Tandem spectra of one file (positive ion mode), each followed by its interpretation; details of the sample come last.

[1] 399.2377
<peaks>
79.0548,11 <C6H7+>
81.0704,22 <C6H9+>
83.0497,6 <C5H7O+>
83.0860,29 <C6H11+>
85.0654,8 <C5H9O+>
91.0547,7 <C7H7+>
93.0703,15 <C7H9+>
95.0495,7 <C6H7O+>
95.0859,17 <C7H11+>
97.0653,6 <C6H9O+>
97.1016,63 <C7H13+>
99.0443,13 <C5H7O2+>
107.0858,24 <C8H11+>
109.0651,7 <C7H9O+>
109.1014,100 <C8H13+>
110.1048,9
111.0807,14 <C7H11O+>
119.0857,13 <C9H11+>
121.1012,6
123.0805,8
125.0962,85
126.0995,7
135.0803,11
137.0961,9 <C9H13O+>
143.1066,7 <C8H15O2+>
153.0909,11
155.1064,13 <C9H15O2+>
167.1068,6 <C10H15O2+>
171.1015,12 <C9H15O3+>
173.1173,23 <C9H17O3+>
189.1120,63 <C9H17O4+>
190.1156,7
209.1167,9 <C12H17O3+>
227.1274,59 <C12H19O4+>
228.1313,9
399.2379,79 <precursor>
</peaks>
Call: C21H35O7+; most likely C21H34O7 as [M+H]+. No structure assigned. Estimated probability 0.72. RT = 4.4 min

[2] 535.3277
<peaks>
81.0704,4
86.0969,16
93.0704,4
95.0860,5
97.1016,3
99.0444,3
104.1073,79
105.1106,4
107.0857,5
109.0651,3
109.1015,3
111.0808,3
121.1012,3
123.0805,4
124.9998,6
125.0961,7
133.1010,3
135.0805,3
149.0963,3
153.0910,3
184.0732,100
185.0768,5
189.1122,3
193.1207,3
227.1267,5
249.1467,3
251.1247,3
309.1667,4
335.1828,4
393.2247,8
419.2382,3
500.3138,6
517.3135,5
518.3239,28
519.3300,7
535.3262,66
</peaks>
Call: Small ions: 107.0857 C8H11+, 104.1073 C5H14NO+, 86.0969 C5H12N+. Possible markers: 104.1073 (choline). RT = 4.4 min

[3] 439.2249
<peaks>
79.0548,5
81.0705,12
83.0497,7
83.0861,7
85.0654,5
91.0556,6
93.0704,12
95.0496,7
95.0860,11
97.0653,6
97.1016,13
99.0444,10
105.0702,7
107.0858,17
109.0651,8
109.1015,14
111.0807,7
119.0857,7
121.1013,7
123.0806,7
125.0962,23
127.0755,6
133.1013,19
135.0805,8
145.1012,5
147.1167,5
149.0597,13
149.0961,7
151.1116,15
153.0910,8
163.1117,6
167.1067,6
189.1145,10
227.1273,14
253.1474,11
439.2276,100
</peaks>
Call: Small ions: 163.1117 C11H15O+, 151.1116 C10H15O+, 147.1167 C11H15+, 145.1012 C11H13+, 127.0755 C7H11O2+, 119.0857 C9H11+, 111.0807 C7H11O+, 109.1015 C8H13+, 109.0651 C7H9O+, 107.0858 C8H11+, 105.0702 C8H9+, 99.0444 C5H7O2+, 97.1016 C7H13+, 97.0653 C6H9O+, 95.0860 C7H11+, 95.0496 C6H7O+, 93.0704 C7H9+, 85.0654 C5H9O+, 83.0861 C6H11+, 83.0497 C5H7O+, 81.0705 C6H9+, 79.0548 C6H7+. Tentative formulas, best first: C22H35N2O5S+ 0.17. RT = 4.4 min

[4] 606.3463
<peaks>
79.0555,15
81.0705,21 <C6H9+>
83.0861,29 <C6H11+>
93.0703,18 <C7H9+>
95.0496,12 <C6H7O+>
95.0860,27 <C7H11+>
97.1016,52 <C7H13+>
107.0858,29 <C8H11+>
109.0663,12
109.1014,21 <C8H13+>
111.0807,22 <C7H11O+>
119.0857,13 <C9H11+>
123.0805,19
125.0962,97
133.1012,19
135.0804,15
139.0753,19 <C8H11O2+>
143.1066,16 <C8H15O2+>
149.0960,13
151.1116,16 <C10H15O+>
153.0911,18
171.1017,19 <C9H15O3+>
175.0989,21 <C11H13NO+•>
189.1120,81 <C9H17O4+>
213.1118,27 <C11H17O4+>
227.1274,100 <C12H19O4+>
228.1310,16
245.1420,39 <C15H19NO2+•>
251.1251,11
383.2041,15
385.2218,14 <C20H33O7+>
397.2219,14 <C21H33O7+>
401.2158,19 <C20H33O8+>
415.2323,86 <C21H35O8+>
416.2357,22
553.3150,12
</peaks>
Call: Best ion formula, uncertain: C29H52NO12+. Estimated probability 0.81. RT = 4.5 min

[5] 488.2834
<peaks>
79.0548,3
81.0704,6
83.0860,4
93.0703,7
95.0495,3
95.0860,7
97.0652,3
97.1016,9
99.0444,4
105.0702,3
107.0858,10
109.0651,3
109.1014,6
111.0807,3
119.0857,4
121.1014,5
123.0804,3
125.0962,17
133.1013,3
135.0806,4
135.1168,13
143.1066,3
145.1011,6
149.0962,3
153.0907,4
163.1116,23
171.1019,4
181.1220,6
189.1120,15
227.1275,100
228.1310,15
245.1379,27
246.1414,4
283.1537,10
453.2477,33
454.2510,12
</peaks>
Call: Mass differences fit H2O + NH3 to 453.2477. Small ions: 163.1116 C11H15O+, 145.1011 C11H13+, 135.1168 C10H15+, 109.1014 C8H13+, 107.0858 C8H11+, 97.1016 C7H13+, 95.0860 C7H11+, 93.0703 C7H9+, 81.0704 C6H9+. Tentative formulas, best first: C24H42NO9+ 0.16. RT = 4.5 min

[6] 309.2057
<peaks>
91.0546,15 <C7H7+>
93.0703,15 <C7H9+>
99.0444,15 <C5H7O2+>
105.0701,28 <C8H9+>
107.0494,73 <C7H7O+>
117.0701,13 <C9H9+>
119.0492,12 <C8H7O+>
119.0856,12 <C9H11+>
121.0649,12 <C8H9O+>
130.0413,11 <C9H6O+•>
131.0493,25 <C9H7O+>
131.0855,16 <C10H11+>
133.0647,81 <C9H9O+>
135.0804,12
137.0596,100 <C8H9O2+>
147.0439,34 <C9H7O2+>
147.0803,31 <C10H11O+>
149.0596,15 <C9H9O2+>
157.0647,20 <C11H9O+>
157.1009,13 <C12H13+>
161.0596,61 <C10H9O2+>
162.0674,100 <C10H10O2+•>
163.0746,29 <C10H11O2+>
171.0802,15
175.0752,17
185.0959,34
201.0907,13
207.0802,20
229.0856,31
235.0750,79
236.0789,18
249.1270,22
255.1012,31
267.1011,36
277.1218,32
291.1947,13 <C18H27O3+ loss of H2O>
</peaks>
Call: Best ion formula, uncertain: C18H29O4+. Estimated probability 0.79. RT = 4.5 min

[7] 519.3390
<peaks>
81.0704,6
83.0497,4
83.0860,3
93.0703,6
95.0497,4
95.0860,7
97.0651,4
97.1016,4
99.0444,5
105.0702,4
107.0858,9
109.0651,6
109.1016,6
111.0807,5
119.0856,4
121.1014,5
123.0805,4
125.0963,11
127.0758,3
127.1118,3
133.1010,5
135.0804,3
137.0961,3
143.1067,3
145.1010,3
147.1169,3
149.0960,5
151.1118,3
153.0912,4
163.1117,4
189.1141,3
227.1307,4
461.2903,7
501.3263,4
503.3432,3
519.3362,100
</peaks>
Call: Small ions: 163.1117 C11H15O+, 151.1118 C10H15O+, 147.1169 C11H15+, 145.1010 C11H13+, 143.1067 C8H15O2+, 137.0961 C9H13O+, 127.1118 C8H15O+, 127.0758 C7H11O2+, 119.0856 C9H11+, 111.0807 C7H11O+, 109.1016 C8H13+, 109.0651 C7H9O+, 107.0858 C8H11+, 105.0702 C8H9+, 99.0444 C5H7O2+, 97.1016 C7H13+, 97.0651 C6H9O+, 95.0860 C7H11+, 95.0497 C6H7O+, 93.0703 C7H9+, 83.0860 C6H11+, 83.0497 C5H7O+, 81.0704 C6H9+. RT = 4.5 min

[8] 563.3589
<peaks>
79.0547,3 <C6H7+>
81.0704,7 <C6H9+>
83.0496,4 <C5H7O+>
83.0861,4 <C6H11+>
93.0703,5 <C7H9+>
95.0495,3 <C6H7O+>
95.0859,9 <C7H11+>
97.0652,5 <C6H9O+>
97.1016,8 <C7H13+>
99.0445,5 <C5H7O2+>
105.0701,4 <C8H9+>
107.0858,9 <C8H11+>
109.0652,4 <C7H9O+>
109.1014,4 <C8H13+>
111.0807,4 <C7H11O+>
119.0857,4 <C9H11+>
121.1015,4
123.0417,4
123.0805,7
125.0962,16
127.0756,3 <C7H11O2+>
133.1014,3
143.1067,4 <C8H15O2+>
145.1010,3 <C11H13+>
149.0959,4
151.0750,4 <C9H11O2+>
153.0909,4
163.1114,4 <C11H15O+>
189.1132,7 <C9H17O4+>
227.1272,10 <C12H19O4+>
245.1377,7 <C12H21O5+>
383.2941,12 <C26H39O2+>
384.2966,4
385.2214,4 <C20H33O7+>
447.2747,4 <C26H39O6+>
563.3580,100 <precursor>
</peaks>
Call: Best ion formula, uncertain: C32H51O8+. A better scan would help confirm this. Estimated probability 0.68. RT = 4.5 min

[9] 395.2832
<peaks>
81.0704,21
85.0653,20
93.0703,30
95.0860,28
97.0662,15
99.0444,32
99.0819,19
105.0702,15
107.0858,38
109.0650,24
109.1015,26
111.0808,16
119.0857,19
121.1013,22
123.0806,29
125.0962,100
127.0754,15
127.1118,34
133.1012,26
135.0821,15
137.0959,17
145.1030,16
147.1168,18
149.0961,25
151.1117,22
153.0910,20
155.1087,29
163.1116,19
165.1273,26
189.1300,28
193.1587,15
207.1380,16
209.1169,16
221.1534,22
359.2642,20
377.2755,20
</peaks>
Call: Small ions: 165.1273 C11H17O+, 163.1116 C11H15O+, 151.1117 C10H15O+, 147.1168 C11H15+, 137.0959 C9H13O+, 127.1118 C8H15O+, 127.0754 C7H11O2+, 119.0857 C9H11+, 111.0808 C7H11O+, 109.1015 C8H13+, 109.0650 C7H9O+, 107.0858 C8H11+, 105.0702 C8H9+, 99.0444 C5H7O2+, 95.0860 C7H11+, 93.0703 C7H9+, 85.0653 C5H9O+, 81.0704 C6H9+. RT = 4.6 min

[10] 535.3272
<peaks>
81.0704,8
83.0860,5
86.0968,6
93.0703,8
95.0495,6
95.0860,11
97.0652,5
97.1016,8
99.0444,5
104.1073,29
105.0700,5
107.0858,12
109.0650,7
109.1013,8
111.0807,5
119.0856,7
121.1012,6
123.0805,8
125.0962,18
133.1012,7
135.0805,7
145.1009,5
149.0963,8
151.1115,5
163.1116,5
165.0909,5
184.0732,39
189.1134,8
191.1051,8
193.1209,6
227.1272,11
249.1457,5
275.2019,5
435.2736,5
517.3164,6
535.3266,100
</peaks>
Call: Mass differences fit H2O to 517.3164. Small ions: 163.1116 C11H15O+, 145.1009 C11H13+, 119.0856 C9H11+, 111.0807 C7H11O+, 109.1013 C8H13+, 109.0650 C7H9O+, 107.0858 C8H11+, 105.0700 C8H9+, 104.1073 C5H14NO+, 99.0444 C5H7O2+, 97.1016 C7H13+, 97.0652 C6H9O+, 95.0860 C7H11+, 95.0495 C6H7O+, 93.0703 C7H9+, 86.0968 C5H12N+, 83.0860 C6H11+, 81.0704 C6H9+. Possible markers: 104.1073 (choline). Tentative formulas, best first: C31H43N4O4+ 0.28. RT = 4.6 min

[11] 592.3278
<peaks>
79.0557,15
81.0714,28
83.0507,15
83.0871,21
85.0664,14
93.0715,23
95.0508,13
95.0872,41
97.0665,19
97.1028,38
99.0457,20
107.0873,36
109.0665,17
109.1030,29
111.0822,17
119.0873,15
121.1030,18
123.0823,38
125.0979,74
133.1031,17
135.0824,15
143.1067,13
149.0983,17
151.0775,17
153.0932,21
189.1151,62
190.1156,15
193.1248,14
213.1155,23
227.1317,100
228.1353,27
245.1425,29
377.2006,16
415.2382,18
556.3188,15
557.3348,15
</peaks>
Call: Small ions: 143.1067 C8H15O2+. RT = 4.7 min

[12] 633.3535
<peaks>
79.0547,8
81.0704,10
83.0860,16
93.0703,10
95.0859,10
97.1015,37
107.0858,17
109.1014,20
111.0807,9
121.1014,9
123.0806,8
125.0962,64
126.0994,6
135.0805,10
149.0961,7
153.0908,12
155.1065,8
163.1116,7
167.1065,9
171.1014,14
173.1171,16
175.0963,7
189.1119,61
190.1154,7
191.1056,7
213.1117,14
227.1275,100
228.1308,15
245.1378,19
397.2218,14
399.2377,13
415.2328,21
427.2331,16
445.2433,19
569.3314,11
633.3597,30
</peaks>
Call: Small ions: 163.1116 C11H15O+, 155.1065 C9H15O2+, 111.0807 C7H11O+, 109.1014 C8H13+, 107.0858 C8H11+, 97.1015 C7H13+, 95.0859 C7H11+, 93.0703 C7H9+, 83.0860 C6H11+, 81.0704 C6H9+, 79.0547 C6H7+. RT = 4.7 min

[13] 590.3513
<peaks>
79.0548,18 <C6H7+>
81.0704,28 <C6H9+>
83.0860,16 <C6H11+>
93.0703,11 <C7H9+>
95.0859,34 <C7H11+>
97.0652,11 <C6H9O+>
97.1016,46 <C7H13+>
105.0701,12 <C8H9+>
107.0858,21 <C8H11+>
109.1014,16 <C8H13+>
123.0805,82
125.0962,85
135.0802,11
139.0754,10 <C8H11O2+>
141.0909,25 <C8H13O2+>
143.1065,16 <C8H15O2+>
151.0752,20 <C9H11O2+>
153.0909,17
169.0859,11 <C9H13O3+>
171.1016,19 <C9H15O3+>
187.0963,29 <C9H15O4+>
189.1120,91 <C9H17O4+>
227.1275,100 <C12H19O4+>
228.1309,15
243.1222,25 <C12H19O5+>
245.1378,25 <C12H21O5+>
369.2268,52 <C20H33O6+>
370.2304,14
385.2219,32 <C20H33O7+>
386.2252,10
387.2377,20 <C20H35O7+>
399.2375,17 <C21H35O7+>
413.2162,56 <C21H33O8+>
414.2198,17
555.3156,56 <C29H47O10+ loss of H2O + NH3>
556.3190,23
</peaks>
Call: Best ion formula, uncertain: C29H52NO11+. Estimated probability 0.67. RT = 4.7 min

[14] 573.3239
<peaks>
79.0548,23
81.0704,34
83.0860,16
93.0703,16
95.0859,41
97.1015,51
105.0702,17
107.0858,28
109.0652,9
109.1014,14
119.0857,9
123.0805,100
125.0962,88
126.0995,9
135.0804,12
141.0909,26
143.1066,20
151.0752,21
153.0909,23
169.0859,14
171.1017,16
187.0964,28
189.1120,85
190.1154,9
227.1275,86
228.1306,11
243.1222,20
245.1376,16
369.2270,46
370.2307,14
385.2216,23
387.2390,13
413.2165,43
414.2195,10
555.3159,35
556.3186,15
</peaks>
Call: Mass differences fit H2O to 555.3159. Small ions: 171.1017 C9H15O3+, 143.1066 C8H15O2+, 141.0909 C8H13O2+, 119.0857 C9H11+, 109.1014 C8H13+, 109.0652 C7H9O+, 107.0858 C8H11+, 105.0702 C8H9+, 97.1015 C7H13+, 95.0859 C7H11+, 93.0703 C7H9+, 83.0860 C6H11+, 81.0704 C6H9+, 79.0548 C6H7+. Tentative formulas, best first: C29H49O11+ 0.40; C27H50NaO11+ 0.32. RT = 4.7 min

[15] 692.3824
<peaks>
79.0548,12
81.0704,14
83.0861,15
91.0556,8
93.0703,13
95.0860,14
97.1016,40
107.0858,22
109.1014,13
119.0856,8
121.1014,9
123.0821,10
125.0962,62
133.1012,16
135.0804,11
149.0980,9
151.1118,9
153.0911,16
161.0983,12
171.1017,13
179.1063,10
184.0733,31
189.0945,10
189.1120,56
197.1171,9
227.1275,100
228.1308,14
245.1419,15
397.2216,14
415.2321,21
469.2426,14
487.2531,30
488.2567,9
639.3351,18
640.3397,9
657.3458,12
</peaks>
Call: Mass differences fit H2O + NH3 to 657.3458. Small ions: 171.1017 C9H15O3+, 151.1118 C10H15O+, 119.0856 C9H11+, 109.1014 C8H13+, 107.0858 C8H11+, 97.1016 C7H13+, 95.0860 C7H11+, 93.0703 C7H9+, 83.0861 C6H11+, 81.0704 C6H9+, 79.0548 C6H7+. Tentative formulas, best first: C33H58NO14+ 0.11. RT = 4.7 min

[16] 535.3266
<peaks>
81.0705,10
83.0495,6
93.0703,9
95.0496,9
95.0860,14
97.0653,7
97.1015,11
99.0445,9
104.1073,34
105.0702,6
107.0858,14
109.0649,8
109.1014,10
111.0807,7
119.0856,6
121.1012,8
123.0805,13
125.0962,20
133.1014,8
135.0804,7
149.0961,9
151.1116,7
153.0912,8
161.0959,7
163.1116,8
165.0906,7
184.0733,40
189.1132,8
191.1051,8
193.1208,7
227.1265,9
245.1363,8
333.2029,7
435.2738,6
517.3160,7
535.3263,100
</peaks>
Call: Mass differences fit H2O to 517.3160. Small ions: 163.1116 C11H15O+, 151.1116 C10H15O+, 119.0856 C9H11+, 111.0807 C7H11O+, 109.1014 C8H13+, 109.0649 C7H9O+, 107.0858 C8H11+, 105.0702 C8H9+, 104.1073 C5H14NO+, 99.0445 C5H7O2+, 97.1015 C7H13+, 97.0653 C6H9O+, 95.0860 C7H11+, 95.0496 C6H7O+, 93.0703 C7H9+, 83.0495 C5H7O+, 81.0705 C6H9+. Possible markers: 104.1073 (choline). Tentative formulas, best first: C31H43N4O4+ 0.13. RT = 4.7 min

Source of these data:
Listed for the study as a whole: Homo sapiens, environmental samples
Acquired on: Orbitrap (Q-Exactive)
Preparation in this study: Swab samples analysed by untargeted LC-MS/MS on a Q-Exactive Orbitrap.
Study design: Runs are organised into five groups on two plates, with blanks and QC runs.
Material: swab
MassIVE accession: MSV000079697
